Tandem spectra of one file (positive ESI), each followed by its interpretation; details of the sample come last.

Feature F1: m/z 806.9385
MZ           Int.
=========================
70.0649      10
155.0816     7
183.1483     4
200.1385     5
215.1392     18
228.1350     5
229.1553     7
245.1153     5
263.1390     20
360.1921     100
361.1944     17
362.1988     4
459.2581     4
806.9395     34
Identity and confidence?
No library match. No confident formula. By mass alone: 155.0816 C7H11N2O2+, 70.0649 C4H8N+. RT 7.3 min.

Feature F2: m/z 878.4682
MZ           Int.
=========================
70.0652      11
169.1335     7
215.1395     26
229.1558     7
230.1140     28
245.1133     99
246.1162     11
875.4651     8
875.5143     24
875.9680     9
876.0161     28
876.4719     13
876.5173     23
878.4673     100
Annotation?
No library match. No confident formula. By mass alone: 169.1335 C9H17N2O+, 70.0652 C4H8N+. RT 7.1 min.

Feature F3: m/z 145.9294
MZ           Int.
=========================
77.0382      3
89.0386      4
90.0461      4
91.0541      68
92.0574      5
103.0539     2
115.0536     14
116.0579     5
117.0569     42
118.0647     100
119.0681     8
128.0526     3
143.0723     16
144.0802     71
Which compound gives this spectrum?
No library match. No confident formula. RT 1.0 min.

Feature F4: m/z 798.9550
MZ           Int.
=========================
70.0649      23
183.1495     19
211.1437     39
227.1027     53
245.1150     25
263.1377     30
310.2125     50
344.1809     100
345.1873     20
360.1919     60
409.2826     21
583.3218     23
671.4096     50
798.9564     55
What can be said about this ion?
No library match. No confident formula. By mass alone: 70.0649 C4H8N+. Possible markers: 70.0649 (proline immonium). RT 8.1 min.

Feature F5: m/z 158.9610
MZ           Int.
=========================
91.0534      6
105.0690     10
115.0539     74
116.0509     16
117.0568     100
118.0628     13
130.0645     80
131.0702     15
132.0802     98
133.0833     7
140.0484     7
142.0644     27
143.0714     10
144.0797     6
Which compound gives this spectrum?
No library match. No confident formula. RT 1.0 min.

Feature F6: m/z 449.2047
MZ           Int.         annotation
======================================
70.0648      22           C4H8N+
74.0595      20           C3H8NO+
104.0525     100          C4H10NS+
116.0701     94           C5H10NO2+
130.0858     77           C6H12NO2+
141.0646     24           C6H9N2O2+
157.0968     26           C7H13N2O2+
175.1080     48           C7H15N2O3+
185.0916     60           C8H13N2O3+
203.1028     36           C8H15N2O4+
247.1106     69           C10H19N2O3S+
316.1325     72           C13H22N3O4S+ (loss of C5H11NO3)
334.1426     37           C13H24N3O5S+ (loss of C5H9NO2)
449.2060     28           C18H33N4O7S+ precursor
What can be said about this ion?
[M+H]+ of C18H32N4O7S; a weak lead is CSCCC(NC(=O)C(NC(=O)C(N)C(C)O)C(C)O)C(=O)N1CCCC1C(=O)O or something close to it. Class: Carboxylic acids and derivatives. RT 1.5 min.
Structure candidates for C18H32N4O7S [M+H]+, most likely first: CSCCC(NC(=O)C(NC(=O)C(N)C(C)O)C(C)O)C(=O)N1CCCC1C(=O)O: 0.53; other: 0.47

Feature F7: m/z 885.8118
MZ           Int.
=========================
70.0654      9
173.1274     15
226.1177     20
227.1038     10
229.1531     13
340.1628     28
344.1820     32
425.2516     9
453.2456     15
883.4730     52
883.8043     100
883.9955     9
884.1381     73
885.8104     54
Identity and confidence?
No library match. No confident formula. By mass alone: 70.0654 C4H8N+. RT 7.9 min.

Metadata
MS platform: impact
Run type: medium control
Medium: LB
Time: 24 h
Extract: solid-phase extraction
Project: Burkholderia trimethoprim LB
